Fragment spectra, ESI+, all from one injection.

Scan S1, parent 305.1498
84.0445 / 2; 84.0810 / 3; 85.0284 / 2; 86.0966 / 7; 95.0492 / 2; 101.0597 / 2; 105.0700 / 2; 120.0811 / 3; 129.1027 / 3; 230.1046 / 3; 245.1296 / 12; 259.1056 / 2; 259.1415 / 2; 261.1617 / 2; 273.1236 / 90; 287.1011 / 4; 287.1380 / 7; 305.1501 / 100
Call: Ion C16H21N2O4+, likely [M+H]+ of C16H20N2O4; structure open. Confidence 0.89. Eluted at 3.5 min.
Peak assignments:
86.0966 = C5H12N+
245.1296 = C14H17N2O2+ (C2H4O2 lost)
273.1236 = C15H17N2O3+ (CH4O lost)
305.1501 = precursor
Structure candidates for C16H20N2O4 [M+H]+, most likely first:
Tomaymycin, CC=C1CC2C(OC)Nc3cc(O)c(OC)cc3C(=O)N2C1 0.39
something else 0.61

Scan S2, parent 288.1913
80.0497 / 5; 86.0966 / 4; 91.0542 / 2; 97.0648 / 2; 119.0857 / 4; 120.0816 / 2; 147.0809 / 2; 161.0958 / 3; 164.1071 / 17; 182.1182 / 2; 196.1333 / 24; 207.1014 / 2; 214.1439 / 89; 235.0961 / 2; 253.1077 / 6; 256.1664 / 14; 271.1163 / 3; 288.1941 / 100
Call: Fragments with one fitting formula: 80.0497 C5H6N+. Candidate ion formulas, none certain: C13H26N3O4+ (score 0.13, explains 80%). Eluted at 3.9 min.

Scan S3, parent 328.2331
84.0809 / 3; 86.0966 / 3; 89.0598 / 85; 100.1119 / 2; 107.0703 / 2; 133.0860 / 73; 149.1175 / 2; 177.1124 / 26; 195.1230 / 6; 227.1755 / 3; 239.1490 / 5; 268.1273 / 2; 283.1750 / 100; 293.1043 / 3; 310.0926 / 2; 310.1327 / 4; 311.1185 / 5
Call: [M+NH4]+ of C14H30O7; best candidate, uncertain: CCOCCOCCOCCOCCOCCOCCO. Confidence 0.61. Eluted at 2.8 min.
Peak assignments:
89.0598 = C4H9O2+
133.0860 = C6H13O3+ (C8H21NO4 lost)
177.1124 = C8H17O4+ (C6H17NO3 lost)
195.1230 = C8H19O5+ (C6H15NO2 lost)
239.1490 = C10H23O6+ (C4H11NO lost)
283.1750 = C12H27O7+ (C2H7N lost)
Structure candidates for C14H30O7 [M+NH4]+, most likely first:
CCOCCOCCOCCOCCOCCOCCO 0.61
something else 0.39

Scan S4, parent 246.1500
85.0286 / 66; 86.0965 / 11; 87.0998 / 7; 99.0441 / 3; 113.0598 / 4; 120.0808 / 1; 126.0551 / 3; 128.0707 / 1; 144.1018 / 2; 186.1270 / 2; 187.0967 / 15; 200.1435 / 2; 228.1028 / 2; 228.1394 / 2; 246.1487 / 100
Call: Ion C15H20NO2+, likely [M+H]+ of C15H19NO2; structure open. Confidence 0.75. Eluted at 3.1 min.
Peak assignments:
85.0286 = C4H5O2+ (C11H15N lost)
86.0965 = C5H12N+ (C10H8O2 lost)
99.0441 = C5H7O2+ (C10H13N lost)
113.0598 = C6H9O2+ (C9H11N lost)
126.0551 = C6H8NO2+ (C9H12 lost)
246.1487 = precursor

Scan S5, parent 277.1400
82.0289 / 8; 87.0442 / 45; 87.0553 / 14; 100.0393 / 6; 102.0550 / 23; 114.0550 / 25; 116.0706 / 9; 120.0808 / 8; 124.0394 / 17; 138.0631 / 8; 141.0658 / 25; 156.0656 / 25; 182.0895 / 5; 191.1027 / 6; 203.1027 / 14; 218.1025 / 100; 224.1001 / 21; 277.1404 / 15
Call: Tentative composition C11H21N2O6+. This scan alone may not settle the call. Confidence 0.87. Eluted at 4.0 min.
Peak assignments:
82.0289 = C4H4NO+ (C7H17NO5 lost)
87.0442 = C4H7O2+ (C7H14N2O4 lost)
87.0553 = C3H7N2O+ (C8H14O5 lost)
100.0393 = C4H6NO2+ (C7H15NO4 lost)
102.0550 = C4H8NO2+ (C7H13NO4 lost)
114.0550 = C5H8NO2+ (C6H13NO4 lost)
116.0706 = C5H10NO2+ (C6H11NO4 lost)
120.0808 = C8H10N+ (C3H11NO6 lost)
124.0394 = C6H6NO2+ (C5H15NO4 lost)
141.0658 = C6H9N2O2+ (C5H12O4 lost)
156.0656 = C7H10NO3+ (C4H11NO3 lost)
191.1027 = C7H15N2O4+ (C4H6O2 lost)
203.1027 = C8H15N2O4+ (C3H6O2 lost)
218.1025 = C9H16NO5+ (C2H5NO lost)
277.1404 = precursor

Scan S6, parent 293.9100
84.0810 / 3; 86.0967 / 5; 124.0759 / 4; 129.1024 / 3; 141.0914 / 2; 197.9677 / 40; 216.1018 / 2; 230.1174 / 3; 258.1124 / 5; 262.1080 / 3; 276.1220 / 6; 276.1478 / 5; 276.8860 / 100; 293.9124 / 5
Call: Tentative composition C8H10Br2NO+. Confidence 0.78. Eluted at 3.4 min.
Peak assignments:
124.0759 = C7H10NO+ (CBr2 lost)
197.9677 = C8H7BrO+•
276.8860 = C8H7Br2O+ (NH3 lost)
293.9124 = precursor

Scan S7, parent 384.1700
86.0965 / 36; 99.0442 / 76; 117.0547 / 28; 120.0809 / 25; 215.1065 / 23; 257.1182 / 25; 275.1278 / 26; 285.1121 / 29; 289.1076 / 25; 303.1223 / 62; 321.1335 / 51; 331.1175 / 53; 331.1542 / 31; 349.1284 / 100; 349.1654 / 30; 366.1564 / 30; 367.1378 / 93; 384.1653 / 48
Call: Reads as metal adduct ion. Confidence 0.78. Eluted at 4.2 min.

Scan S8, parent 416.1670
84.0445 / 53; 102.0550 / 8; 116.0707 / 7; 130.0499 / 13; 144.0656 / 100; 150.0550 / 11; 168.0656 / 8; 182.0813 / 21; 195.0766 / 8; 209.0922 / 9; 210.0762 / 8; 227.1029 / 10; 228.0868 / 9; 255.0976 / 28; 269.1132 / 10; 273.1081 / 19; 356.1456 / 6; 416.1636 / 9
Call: Candidate ion formulas, none certain: C17H26N3O9+ (score 0.90, explains 100%). Top candidate: [M+H]+ of C17H25N3O9. If C17H26N3O9+: fragments: 356.1456 C15H22N3O7+, 273.1081 C11H17N2O6+, 269.1132 C12H17N2O5+, 255.0976 C11H15N2O5+, 228.0868 C10H14NO5+, 227.1029 C10H15N2O4+, 210.0762 C10H12NO4+, 209.0922 C10H13N2O3+, 195.0766 C9H11N2O3+, 182.0813 C9H12NO3+, 168.0656 C8H10NO3+, 150.0550 C8H8NO2+, 144.0656 C6H10NO3+, 130.0499 C5H8NO3+, 116.0707 C5H10NO2+, 102.0550 C4H8NO2+, 84.0445 C4H6NO+. Eluted at 3.1 min.

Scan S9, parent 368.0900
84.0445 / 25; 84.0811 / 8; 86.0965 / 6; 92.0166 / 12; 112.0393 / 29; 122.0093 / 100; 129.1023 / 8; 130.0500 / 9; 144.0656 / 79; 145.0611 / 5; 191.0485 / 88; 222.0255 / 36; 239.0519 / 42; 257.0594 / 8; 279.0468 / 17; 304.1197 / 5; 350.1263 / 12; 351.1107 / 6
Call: Fragments with one fitting formula: 145.0611 C5H9N2O3+, 144.0656 C6H10NO3+, 130.0500 C5H8NO3+, 129.1023 C6H13N2O+, 112.0393 C5H6NO2+, 86.0965 C5H12N+, 84.0811 C5H10N+, 84.0445 C4H6NO+. Eluted at 2.8 min.

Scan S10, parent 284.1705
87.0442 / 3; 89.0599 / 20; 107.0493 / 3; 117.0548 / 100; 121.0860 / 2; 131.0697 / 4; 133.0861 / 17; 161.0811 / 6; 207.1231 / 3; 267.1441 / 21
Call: [M+NH4]+ of C11H22O7; best candidate, uncertain: COC(=O)COCCOCCOCCOCCO. Class: Carboxylic acids and derivatives. Confidence 0.69. Eluted at 3.4 min.
Peak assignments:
89.0599 = C4H9O2+ (C7H17NO5 lost)
117.0548 = C5H9O3+ (C6H17NO4 lost)
133.0861 = C6H13O3+ (C5H13NO4 lost)
267.1441 = C11H23O7+ (NH3 lost)
Structure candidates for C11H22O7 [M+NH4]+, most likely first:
COC(=O)COCCOCCOCCOCCO 0.69
something else 0.31

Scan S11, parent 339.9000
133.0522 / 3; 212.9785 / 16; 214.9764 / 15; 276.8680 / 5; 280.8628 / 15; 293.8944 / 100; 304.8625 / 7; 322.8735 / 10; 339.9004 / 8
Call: Reads as inorganic or metal-containing ion. Confidence 0.80. Eluted at 2.9 min.

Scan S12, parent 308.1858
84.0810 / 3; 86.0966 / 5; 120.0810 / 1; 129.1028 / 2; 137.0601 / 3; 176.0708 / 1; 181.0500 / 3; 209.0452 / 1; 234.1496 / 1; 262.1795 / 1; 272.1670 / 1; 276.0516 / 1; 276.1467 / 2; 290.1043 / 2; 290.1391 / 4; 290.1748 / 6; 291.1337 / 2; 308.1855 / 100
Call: Ion C17H26NO4+, likely [M+H]+ of C17H25NO4; structure open. Confidence 0.72. Eluted at 3.4 min.
Peak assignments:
84.0810 = C5H10N+
86.0966 = C5H12N+
120.0810 = C8H10N+ (C9H16O4 lost)
137.0601 = C8H9O2+ (C9H17NO2 lost)
176.0708 = C10H10NO2+ (C7H16O2 lost)
181.0500 = C9H9O4+ (C8H17N lost)
234.1496 = C14H20NO2+ (C3H6O2 lost)
262.1795 = C16H24NO2+ (CH2O2 lost)
290.1748 = C17H24NO3+ (H2O lost)
308.1855 = precursor

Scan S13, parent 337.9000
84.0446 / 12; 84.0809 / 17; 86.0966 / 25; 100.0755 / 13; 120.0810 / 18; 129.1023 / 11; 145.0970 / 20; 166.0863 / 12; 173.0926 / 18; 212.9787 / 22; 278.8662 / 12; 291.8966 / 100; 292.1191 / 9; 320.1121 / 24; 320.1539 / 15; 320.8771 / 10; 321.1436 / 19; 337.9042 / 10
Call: [M+H]+ of C9H9Br2NO3; a weak lead is 3,5-Dibromo-L-tyrosine, NC(Cc1cc(Br)c(O)c(Br)c1)C(=O)O or something close to it. Confidence 0.53. Eluted at 3.0 min.
Peak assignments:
84.0446 = C4H6NO+
84.0809 = C5H10N+
100.0755 = C5H10NO+
120.0810 = C8H10N+
212.9787 = C8H8BrNO+•
278.8662 = C7H5Br2O2+ (C2H5NO lost)
291.8966 = C8H8Br2NO+ (CH2O2 lost)
320.8771 = C9H7Br2O3+ (NH3 lost)
337.9042 = precursor

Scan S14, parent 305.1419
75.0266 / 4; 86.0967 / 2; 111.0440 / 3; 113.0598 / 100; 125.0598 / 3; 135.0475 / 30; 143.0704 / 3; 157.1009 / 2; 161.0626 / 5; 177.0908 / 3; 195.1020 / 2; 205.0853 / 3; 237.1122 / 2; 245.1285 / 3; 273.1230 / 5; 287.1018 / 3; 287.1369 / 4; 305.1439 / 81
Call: Candidate ion formulas, none certain: C14H25O5S+ (score 0.85, explains 77%). Top candidate: [M+H]+ of C14H24O5S. If C14H25O5S+: assigned ions: 161.0626 C7H13O2S+, 135.0475 C5H11O2S+, 113.0598 C6H9O2+. Eluted at 4.3 min.

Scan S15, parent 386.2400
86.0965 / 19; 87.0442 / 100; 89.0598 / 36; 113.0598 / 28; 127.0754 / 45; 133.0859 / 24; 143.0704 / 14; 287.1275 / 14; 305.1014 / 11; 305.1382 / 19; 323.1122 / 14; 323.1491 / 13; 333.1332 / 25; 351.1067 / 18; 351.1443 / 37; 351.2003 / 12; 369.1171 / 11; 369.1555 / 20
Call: Ion C16H36NO9+, likely [M+NH4]+ of C16H32O9; structure open. Confidence 0.90. Eluted at 4.3 min.
Peak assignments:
87.0442 = C4H7O2+
89.0598 = C4H9O2+
113.0598 = C6H9O2+
127.0754 = C7H11O2+
133.0859 = C6H13O3+
143.0704 = C7H11O3+
351.2003 = C16H31O8+ (H2O + NH3 lost)

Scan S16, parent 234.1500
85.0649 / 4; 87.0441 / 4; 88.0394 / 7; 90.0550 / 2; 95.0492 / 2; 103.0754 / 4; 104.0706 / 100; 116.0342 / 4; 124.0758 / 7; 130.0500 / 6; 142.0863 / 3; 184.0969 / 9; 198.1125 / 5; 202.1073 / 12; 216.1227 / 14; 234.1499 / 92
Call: Tentative composition C14H20NO2+. Confidence 0.88. Eluted at 3.1 min.
Peak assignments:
88.0394 = C3H6NO2+ (C11H14 lost)
104.0706 = C4H10NO2+ (C10H10 lost)
124.0758 = C7H10NO+ (C7H10O lost)
234.1499 = precursor

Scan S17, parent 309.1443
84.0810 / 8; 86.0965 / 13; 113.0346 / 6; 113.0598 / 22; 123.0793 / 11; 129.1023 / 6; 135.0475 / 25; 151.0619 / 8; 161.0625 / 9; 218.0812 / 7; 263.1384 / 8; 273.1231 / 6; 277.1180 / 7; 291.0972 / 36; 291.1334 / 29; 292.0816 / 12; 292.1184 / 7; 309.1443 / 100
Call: Ion formula C15H21N2O5+; adduct and structure open. Confidence 0.97. Eluted at 3.0 min.
Peak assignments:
84.0810 = C5H10N+
86.0965 = C5H12N+
113.0346 = C4H5N2O2+ (C11H16O3 lost)
113.0598 = C6H9O2+ (C9H12N2O3 lost)
129.1023 = C6H13N2O+ (C9H8O4 lost)
151.0619 = C8H9NO2+•
218.0812 = C12H12NO3+ (C3H9NO2 lost)
263.1384 = C14H19N2O3+ (CH2O2 lost)
273.1231 = C15H17N2O3+ (2 H2O lost)
277.1180 = C14H17N2O4+ (CH4O lost)
291.1334 = C15H19N2O4+ (H2O lost)
292.1184 = C15H18NO5+ (NH3 lost)
309.1443 = precursor

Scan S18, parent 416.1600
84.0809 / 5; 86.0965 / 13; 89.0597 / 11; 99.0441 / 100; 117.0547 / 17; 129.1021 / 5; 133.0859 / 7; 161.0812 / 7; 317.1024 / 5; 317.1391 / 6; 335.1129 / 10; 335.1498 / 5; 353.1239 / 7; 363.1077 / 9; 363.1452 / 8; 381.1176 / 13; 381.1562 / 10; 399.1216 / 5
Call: Fragments with one fitting formula: 161.0812 C7H13O4+, 133.0859 C6H13O3+, 117.0547 C5H9O3+, 99.0441 C5H7O2+, 89.0597 C4H9O2+, 86.0965 C5H12N+. Eluted at 4.0 min.

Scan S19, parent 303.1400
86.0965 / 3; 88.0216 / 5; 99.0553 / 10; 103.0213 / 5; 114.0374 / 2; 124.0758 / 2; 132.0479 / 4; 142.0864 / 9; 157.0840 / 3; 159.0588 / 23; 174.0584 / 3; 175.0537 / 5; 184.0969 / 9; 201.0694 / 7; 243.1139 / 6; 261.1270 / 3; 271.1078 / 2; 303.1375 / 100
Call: Ion C13H23N2O4S+, likely [M+H]+ of C13H22N2O4S; structure open. Confidence 0.76. Eluted at 3.1 min.
Peak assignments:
86.0965 = C5H12N+
88.0216 = C3H6NS+
99.0553 = C4H7N2O+
103.0213 = C4H7OS+
114.0374 = C5H8NS+ (C8H15NO4 lost)
124.0758 = C7H10NO+ (C6H13NO3S lost)
132.0479 = C5H10NOS+ (C8H13NO3 lost)
142.0864 = C7H12NO2+ (C6H11NO2S lost)
159.0588 = C6H11N2OS+ (C7H12O3 lost)
174.0584 = C7H12NO2S+ (C6H11NO2 lost)
175.0537 = C6H11N2O2S+ (C7H12O2 lost)
184.0969 = C9H14NO3+ (C4H9NOS lost)
201.0694 = C8H13N2O2S+ (C5H10O2 lost)
261.1270 = C11H21N2O3S+ (C2H2O lost)
303.1375 = precursor

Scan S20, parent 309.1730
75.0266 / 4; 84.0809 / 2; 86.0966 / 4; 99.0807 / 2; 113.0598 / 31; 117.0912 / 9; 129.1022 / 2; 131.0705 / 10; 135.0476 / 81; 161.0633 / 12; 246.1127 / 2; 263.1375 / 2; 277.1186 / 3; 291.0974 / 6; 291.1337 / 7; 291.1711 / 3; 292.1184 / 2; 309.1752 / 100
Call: Fragments with one fitting formula: 131.0705 C6H11O3+, 117.0912 C6H13O2+. Candidate ion formulas, none certain: C14H29O5S+ (score 0.25, explains 59%). Eluted at 3.2 min.

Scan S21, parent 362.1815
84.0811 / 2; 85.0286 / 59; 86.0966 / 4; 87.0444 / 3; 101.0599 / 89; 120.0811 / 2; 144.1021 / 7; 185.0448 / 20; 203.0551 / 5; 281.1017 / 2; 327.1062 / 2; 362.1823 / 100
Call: Tentative composition C16H28NO8+. Confidence 0.56. Eluted at 3.5 min.
Peak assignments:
85.0286 = C4H5O2+
86.0966 = C5H12N+
101.0599 = C5H9O2+
144.1021 = C7H14NO2+
185.0448 = C8H9O5+ (C8H19NO3 lost)
203.0551 = C8H11O6+ (C8H17NO2 lost)
362.1823 = precursor

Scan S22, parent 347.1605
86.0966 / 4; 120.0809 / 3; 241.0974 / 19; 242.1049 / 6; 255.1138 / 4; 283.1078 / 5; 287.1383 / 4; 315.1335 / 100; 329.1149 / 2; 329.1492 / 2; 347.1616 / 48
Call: [M+H]+ of C18H22N2O5; a weak lead is COc1cc(-c2nc3c(n2O)C(=O)CC(C)(C)C3)cc(OC)c1OC or something close to it. Confidence 0.52. Eluted at 3.7 min.
Peak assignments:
86.0966 = C5H12N+
241.0974 = C14H13N2O2+ (C4H10O3 lost)
255.1138 = C15H15N2O2+ (C3H8O3 lost)
283.1078 = C16H15N2O3+ (C2H8O2 lost)
287.1383 = C16H19N2O3+ (C2H4O2 lost)
315.1335 = C17H19N2O4+ (CH4O lost)
347.1616 = precursor

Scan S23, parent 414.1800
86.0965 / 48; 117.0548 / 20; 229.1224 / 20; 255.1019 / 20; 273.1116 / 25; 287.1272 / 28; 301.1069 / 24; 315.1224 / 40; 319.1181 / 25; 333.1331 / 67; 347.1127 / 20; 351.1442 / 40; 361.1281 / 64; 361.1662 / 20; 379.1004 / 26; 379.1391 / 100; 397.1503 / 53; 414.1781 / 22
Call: Reads as metal adduct ion. Confidence 0.74. Eluted at 4.2 min.

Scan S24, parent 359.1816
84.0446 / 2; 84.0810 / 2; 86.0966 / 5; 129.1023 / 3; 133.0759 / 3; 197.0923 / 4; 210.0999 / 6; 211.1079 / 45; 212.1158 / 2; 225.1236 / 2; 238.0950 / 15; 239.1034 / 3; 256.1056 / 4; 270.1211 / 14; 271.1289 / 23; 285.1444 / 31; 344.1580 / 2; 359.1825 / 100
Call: Ion C16H27N2O7+, likely [M+H]+ of C16H26N2O7; structure open. Confidence 0.76. Eluted at 2.9 min.
Peak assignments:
84.0810 = C5H10N+
86.0966 = C5H12N+
129.1023 = C6H13N2O+
133.0759 = C8H9N2+
197.0923 = C9H13N2O3+ (C7H14O4 lost)
210.0999 = C10H14N2O3+•
211.1079 = C10H15N2O3+ (C6H12O4 lost)
225.1236 = C11H17N2O3+ (C5H10O4 lost)
238.0950 = C11H14N2O4+•
239.1034 = C11H15N2O4+ (C5H12O3 lost)
270.1211 = C12H18N2O5+•
271.1289 = C12H19N2O5+ (C4H8O2 lost)
285.1444 = C13H21N2O5+ (C3H6O2 lost)
359.1825 = precursor

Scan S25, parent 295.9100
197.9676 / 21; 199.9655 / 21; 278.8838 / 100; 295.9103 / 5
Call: Neutral losses: NH3 to 278.8838. Eluted at 3.3 min.

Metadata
Source given for the study: environmental samples
Acquired on: Q Exactive
Material: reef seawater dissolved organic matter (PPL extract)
Extract: solid-phase extraction (PPL)
Setting: coral reef, Moorea
Title: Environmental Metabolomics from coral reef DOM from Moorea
